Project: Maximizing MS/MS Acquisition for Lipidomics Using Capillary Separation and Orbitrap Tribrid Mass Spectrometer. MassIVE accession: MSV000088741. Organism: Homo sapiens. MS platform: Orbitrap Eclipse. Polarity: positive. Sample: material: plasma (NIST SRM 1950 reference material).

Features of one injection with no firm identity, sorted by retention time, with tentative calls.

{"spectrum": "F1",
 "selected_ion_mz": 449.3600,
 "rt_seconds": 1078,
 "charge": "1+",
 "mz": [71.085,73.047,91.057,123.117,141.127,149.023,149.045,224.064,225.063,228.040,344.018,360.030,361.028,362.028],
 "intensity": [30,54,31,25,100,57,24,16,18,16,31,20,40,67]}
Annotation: Composition C26H50NaO4+; not identified further. Another ion of the same compound would help confirm this. Some main peaks are unassigned, so the spectrum may be mixed.

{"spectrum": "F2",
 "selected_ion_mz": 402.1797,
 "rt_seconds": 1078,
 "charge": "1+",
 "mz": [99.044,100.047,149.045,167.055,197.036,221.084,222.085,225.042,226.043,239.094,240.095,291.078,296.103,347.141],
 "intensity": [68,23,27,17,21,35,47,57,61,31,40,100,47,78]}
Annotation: Small ions: 99.044 C5H7O2+. No formula scored well. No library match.

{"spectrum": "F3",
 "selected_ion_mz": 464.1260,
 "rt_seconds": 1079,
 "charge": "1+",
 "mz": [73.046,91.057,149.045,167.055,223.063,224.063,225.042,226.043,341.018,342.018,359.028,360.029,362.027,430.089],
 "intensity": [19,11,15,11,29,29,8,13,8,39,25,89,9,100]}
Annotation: Reads as siloxane background ion. A better scan would help confirm this. Estimated probability 0.93.

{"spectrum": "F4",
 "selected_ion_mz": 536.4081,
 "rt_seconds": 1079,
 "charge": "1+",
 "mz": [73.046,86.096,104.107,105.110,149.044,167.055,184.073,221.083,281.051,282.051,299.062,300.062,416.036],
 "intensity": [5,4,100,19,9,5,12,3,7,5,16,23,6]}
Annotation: Ion C28H59NO6P+, likely [M+H]+ of C28H58NO6P; structure open. Likely class: Glycerophospholipids. Estimated probability 0.85.
Fragment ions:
- 86.096 C5H12N+
- 104.107 C5H14NO+
- 184.073 C5H15NO4P+

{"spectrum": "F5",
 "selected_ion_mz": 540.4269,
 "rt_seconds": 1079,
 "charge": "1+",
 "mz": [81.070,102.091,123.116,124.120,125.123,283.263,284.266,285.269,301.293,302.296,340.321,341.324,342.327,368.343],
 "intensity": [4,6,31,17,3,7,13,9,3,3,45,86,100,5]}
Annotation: Ion C31H58NO6+, likely [M+H]+ of C31H57NO6; structure open. Likely class: Fatty Acyls. A better scan would help confirm this. Estimated probability 0.76.
Fragment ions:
- 81.070 C6H9+
- 102.091 C5H12NO+
- 123.116 C9H15+
- 283.263 C18H35O2+
- 340.321 C21H42NO2+
- 342.327 C25H42+•
Chance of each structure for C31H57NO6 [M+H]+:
- CCCCCCCCCCCCCCCC(=O)OCCN1C(C)(C)CC(OC(=O)CCC(=O)O)CC1(C)C (in silico) 18%
- not listed 82%

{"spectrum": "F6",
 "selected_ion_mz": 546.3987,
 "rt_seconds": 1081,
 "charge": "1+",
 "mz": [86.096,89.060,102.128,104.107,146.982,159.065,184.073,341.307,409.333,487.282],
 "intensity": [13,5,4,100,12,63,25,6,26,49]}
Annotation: Small ions: 159.065 C7H11O4+, 104.107 C5H14NO+, 86.096 C5H12N+. No formula scored well. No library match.

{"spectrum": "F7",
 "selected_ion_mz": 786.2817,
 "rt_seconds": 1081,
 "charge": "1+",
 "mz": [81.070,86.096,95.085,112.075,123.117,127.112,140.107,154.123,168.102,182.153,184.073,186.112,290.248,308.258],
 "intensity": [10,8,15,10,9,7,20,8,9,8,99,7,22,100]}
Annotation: Small ions: 168.102 C9H14NO2+, 140.107 C8H14NO+, 127.112 C8H15O+, 123.117 C9H15+, 112.075 C6H10NO+, 95.085 C7H11+, 86.096 C5H12N+, 81.070 C6H9+. No formula scored well. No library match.

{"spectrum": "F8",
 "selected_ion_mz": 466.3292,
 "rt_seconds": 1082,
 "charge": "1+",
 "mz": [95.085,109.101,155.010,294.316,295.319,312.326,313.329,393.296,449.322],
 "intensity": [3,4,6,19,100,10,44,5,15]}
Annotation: Ion formula probably C23H49NO6P+.

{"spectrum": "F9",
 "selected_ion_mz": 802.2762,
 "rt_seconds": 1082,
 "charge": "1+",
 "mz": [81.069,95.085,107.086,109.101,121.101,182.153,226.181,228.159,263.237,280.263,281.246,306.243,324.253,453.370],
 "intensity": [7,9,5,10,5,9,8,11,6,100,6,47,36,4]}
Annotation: Small ions: 109.101 C8H13+, 95.085 C7H11+, 81.069 C6H9+. No formula scored well. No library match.

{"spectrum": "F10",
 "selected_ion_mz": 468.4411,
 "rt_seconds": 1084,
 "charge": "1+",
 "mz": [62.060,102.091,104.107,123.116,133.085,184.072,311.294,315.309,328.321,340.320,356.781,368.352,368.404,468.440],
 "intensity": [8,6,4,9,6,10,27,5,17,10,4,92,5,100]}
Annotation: [M+H]+ of C29H57NO3; probably CCCCCCCCCCCCCCCCCC(=O)OCCN1C(C)(C)CC(O)CC1(C)C or a near isomer. Estimated probability 0.71.
Fragment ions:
- 62.060 C2H8NO+
- 102.091 C5H12NO+
- 104.107 C5H14NO+
- 123.116 C9H15+
- 311.294 C20H39O2+ (loss of C9H19NO)
- 328.321 C20H42NO2+ (loss of C9H16O)
- 340.320 C21H42NO2+ (loss of C8H16O)
- 368.352 C23H46NO2+ (loss of C6H12O)
- 468.440 C29H58NO3+ (precursor)
Chance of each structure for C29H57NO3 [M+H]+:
- CCCCCCCCCCCCCCCCCC(=O)OCCN1C(C)(C)CC(O)CC1(C)C 71%
- not listed 29%

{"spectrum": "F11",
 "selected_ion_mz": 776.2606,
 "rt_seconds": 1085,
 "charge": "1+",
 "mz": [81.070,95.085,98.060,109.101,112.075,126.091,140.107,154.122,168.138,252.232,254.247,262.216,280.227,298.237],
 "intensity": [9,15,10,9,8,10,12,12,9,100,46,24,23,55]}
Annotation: Small ions: 168.138 C10H18NO+, 154.122 C9H16NO+, 140.107 C8H14NO+, 126.091 C7H12NO+, 112.075 C6H10NO+, 109.101 C8H13+, 98.060 C5H8NO+, 95.085 C7H11+, 81.070 C6H9+. No formula scored well. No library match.

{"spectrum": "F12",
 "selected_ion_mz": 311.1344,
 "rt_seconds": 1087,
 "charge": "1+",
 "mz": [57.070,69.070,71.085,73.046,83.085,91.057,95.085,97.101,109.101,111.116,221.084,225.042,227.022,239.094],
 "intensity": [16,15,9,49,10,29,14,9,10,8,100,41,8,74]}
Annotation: Reads as siloxane background ion. Estimated probability 0.95.

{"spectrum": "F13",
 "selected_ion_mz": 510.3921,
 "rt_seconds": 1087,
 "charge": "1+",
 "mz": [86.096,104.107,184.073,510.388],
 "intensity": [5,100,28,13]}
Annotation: Likely the lipid LPC O-18:0 (C26H56NO6P, [M+H]+). Estimated probability 0.76.
Fragment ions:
- 86.096 C5H12N+
- 104.107 C5H14NO+
- 184.073 C5H15NO4P+
- 510.388 C26H57NO6P+ (precursor)

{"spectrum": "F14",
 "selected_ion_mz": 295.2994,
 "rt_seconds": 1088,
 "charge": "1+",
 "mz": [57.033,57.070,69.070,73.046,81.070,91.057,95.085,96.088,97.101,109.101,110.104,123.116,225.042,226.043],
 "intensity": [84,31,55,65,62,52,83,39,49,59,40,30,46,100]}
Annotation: Ion C20H39O+, likely [M+H]+ of C20H38O; structure open. Estimated probability 0.73.
Fragment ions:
- 57.033 C3H5O+
- 57.070 C4H9+
- 69.070 C5H9+
- 81.070 C6H9+
- 95.085 C7H11+
- 97.101 C7H13+ (loss of C13H26O)
- 109.101 C8H13+ (loss of C12H26O)
- 123.116 C9H15+ (loss of C11H24O)
Chance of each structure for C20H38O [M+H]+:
- icos-11-en-3-one, CCCCCCCCC=CCCCCCCCC(=O)CC 29%
- not listed 71%

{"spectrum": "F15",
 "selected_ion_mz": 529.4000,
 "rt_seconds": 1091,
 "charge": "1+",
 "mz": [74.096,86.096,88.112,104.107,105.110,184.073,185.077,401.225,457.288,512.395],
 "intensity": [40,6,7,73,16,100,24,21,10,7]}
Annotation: Small ions: 104.107 C5H14NO+, 88.112 C5H14N+, 86.096 C5H12N+, 74.096 C4H12N+. Formula candidates: C32H53N2O4+ 0.37. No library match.

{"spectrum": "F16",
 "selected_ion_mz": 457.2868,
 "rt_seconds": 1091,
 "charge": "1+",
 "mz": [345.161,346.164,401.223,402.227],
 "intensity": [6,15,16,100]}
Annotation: Ion formula probably C28H42O3P+. A better scan would help confirm this. Some main peaks are unassigned, so the spectrum may be mixed.

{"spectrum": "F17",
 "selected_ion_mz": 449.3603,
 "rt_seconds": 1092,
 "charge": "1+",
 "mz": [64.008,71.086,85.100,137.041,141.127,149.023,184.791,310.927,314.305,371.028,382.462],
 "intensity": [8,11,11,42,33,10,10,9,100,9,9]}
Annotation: Composition C26H50NaO4+; not identified further. Another ion of the same compound would help confirm this. Some main peaks are unassigned, so the spectrum may be mixed.

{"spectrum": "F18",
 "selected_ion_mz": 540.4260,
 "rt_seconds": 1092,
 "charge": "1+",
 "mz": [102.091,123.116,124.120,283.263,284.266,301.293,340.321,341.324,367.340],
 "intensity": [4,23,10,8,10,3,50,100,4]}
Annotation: Ion C31H58NO6+, likely [M+H]+ of C31H57NO6; structure open.

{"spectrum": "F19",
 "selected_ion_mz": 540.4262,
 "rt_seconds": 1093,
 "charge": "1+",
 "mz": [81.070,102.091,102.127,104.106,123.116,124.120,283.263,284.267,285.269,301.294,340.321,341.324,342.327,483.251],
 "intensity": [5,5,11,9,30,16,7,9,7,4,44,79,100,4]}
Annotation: Ion C31H58NO6+, likely [M+H]+ of C31H57NO6; structure open. Likely class: Fatty Acyls. A better scan would help confirm this. Estimated probability 0.76.
Fragment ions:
- 81.070 C6H9+
- 102.091 C5H12NO+
- 102.127 C6H16N+
- 104.106 C5H14NO+
- 123.116 C9H15+
- 283.263 C18H35O2+
- 340.321 C21H42NO2+
- 342.327 C25H42+•
Chance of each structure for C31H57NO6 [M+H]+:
- CCCCCCCCCCCCCCCC(=O)OCCN1C(C)(C)CC(OC(=O)CCC(=O)O)CC1(C)C (in silico) 18%
- not listed 82%

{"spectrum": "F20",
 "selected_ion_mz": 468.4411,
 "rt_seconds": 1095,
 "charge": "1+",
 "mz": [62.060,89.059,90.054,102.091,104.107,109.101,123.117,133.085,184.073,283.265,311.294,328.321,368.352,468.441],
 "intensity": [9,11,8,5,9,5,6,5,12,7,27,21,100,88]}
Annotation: [M+H]+ of C29H57NO3; probably CCCCCCCCCCCCCCCCCC(=O)OCCN1C(C)(C)CC(O)CC1(C)C or a near isomer. Estimated probability 0.71.
Fragment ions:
- 62.060 C2H8NO+
- 90.054 C3H8NO2+
- 102.091 C5H12NO+
- 104.107 C5H14NO+
- 109.101 C8H13+
- 123.117 C9H15+
- 311.294 C20H39O2+ (loss of C9H19NO)
- 328.321 C20H42NO2+ (loss of C9H16O)
- 368.352 C23H46NO2+ (loss of C6H12O)
- 468.441 C29H58NO3+ (precursor)
Chance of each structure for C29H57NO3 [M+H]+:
- CCCCCCCCCCCCCCCCCC(=O)OCCN1C(C)(C)CC(O)CC1(C)C 71%
- not listed 29%

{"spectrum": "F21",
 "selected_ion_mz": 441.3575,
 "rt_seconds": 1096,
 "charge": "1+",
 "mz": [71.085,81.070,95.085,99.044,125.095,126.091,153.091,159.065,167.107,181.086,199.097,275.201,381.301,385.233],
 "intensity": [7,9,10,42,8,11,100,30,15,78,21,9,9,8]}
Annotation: Ion formula probably C26H49O5+. Estimated probability 0.70.
Fragment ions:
- 71.085 C5H11+
- 81.070 C6H9+
- 95.085 C7H11+
- 99.044 C5H7O2+
- 125.095 C8H13O+
- 153.091 C9H13O2+
- 159.065 C7H11O4+
- 167.107 C10H15O2+
- 181.086 C10H13O3+
- 199.097 C10H15O4+

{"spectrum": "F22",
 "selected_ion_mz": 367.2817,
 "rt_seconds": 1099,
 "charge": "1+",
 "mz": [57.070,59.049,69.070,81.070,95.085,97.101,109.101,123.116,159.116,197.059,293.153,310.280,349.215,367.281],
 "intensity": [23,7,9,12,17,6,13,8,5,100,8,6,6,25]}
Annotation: Small ions: 159.116 C12H15+, 123.116 C9H15+, 109.101 C8H13+, 97.101 C7H13+, 95.085 C7H11+, 81.070 C6H9+, 69.070 C5H9+, 59.049 C3H7O+, 57.070 C4H9+. Formula candidates: C20H40NaO4+ 0.09. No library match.

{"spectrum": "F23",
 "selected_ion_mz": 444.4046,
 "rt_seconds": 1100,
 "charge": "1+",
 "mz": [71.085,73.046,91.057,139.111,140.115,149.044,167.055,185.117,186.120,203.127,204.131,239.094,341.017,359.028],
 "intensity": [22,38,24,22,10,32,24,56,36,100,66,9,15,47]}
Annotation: Ion C26H54NO4+, likely [M+NH4]+ of C26H50O4; structure open. Some main peaks are unassigned, so the spectrum may be mixed.

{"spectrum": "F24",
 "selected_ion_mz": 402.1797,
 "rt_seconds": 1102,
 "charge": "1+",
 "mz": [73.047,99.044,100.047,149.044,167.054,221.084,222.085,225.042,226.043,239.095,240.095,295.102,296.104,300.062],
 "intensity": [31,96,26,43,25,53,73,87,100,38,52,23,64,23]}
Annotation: Small ions: 149.044 C5H9O5+, 99.044 C5H7O2+. No formula scored well. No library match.

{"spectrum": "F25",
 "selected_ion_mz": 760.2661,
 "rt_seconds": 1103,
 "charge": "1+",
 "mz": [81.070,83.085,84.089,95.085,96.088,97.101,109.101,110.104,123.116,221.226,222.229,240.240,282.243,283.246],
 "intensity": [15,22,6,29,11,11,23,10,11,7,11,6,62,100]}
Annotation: Ion formula probably C33H46NO19+. A better scan would help confirm this. Estimated probability 0.88.
Fragment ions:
- 81.070 C6H9+
- 83.085 C6H11+
- 95.085 C7H11+
- 97.101 C7H13+
- 109.101 C8H13+
- 123.116 C9H15+
- 221.226 C16H29+
- 282.243 C17H32NO2+

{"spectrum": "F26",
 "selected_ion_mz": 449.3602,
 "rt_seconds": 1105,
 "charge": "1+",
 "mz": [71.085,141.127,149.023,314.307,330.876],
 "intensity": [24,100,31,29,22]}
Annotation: Ion C26H50NaO4+, likely [M+Na]+ of C26H50O4; structure open. Likely class: Fatty Acyls. Another ion of the same compound would help confirm this. Estimated probability 0.88.
Fragment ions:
- 71.085 C5H11+
- 141.127 C9H17O+

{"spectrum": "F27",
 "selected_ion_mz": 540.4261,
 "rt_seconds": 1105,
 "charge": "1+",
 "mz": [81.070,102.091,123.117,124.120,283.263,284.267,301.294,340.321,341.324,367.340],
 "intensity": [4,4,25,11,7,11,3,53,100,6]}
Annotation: Composition C31H58NO6+; not identified further. A better scan would help confirm this.

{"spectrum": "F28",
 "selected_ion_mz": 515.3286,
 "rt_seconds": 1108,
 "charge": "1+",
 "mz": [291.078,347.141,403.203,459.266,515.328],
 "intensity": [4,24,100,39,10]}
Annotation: Ion C31H48O4P+, likely [M+H]+ of C31H47O4P; structure open. Estimated probability 0.85.
Fragment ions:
- 291.078 C15H16O4P+
- 347.141 C19H24O4P+ (loss of C12H24)
- 403.203 C23H32O4P+ (loss of C8H16)
- 459.266 C27H40O4P+ (loss of C4H8)
- 515.328 C31H48O4P+ (precursor)

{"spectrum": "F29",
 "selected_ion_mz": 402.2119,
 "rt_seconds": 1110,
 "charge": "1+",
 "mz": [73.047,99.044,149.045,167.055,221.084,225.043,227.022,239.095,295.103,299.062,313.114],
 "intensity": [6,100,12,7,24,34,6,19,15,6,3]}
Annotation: Reads as siloxane background ion. Estimated probability 0.95.
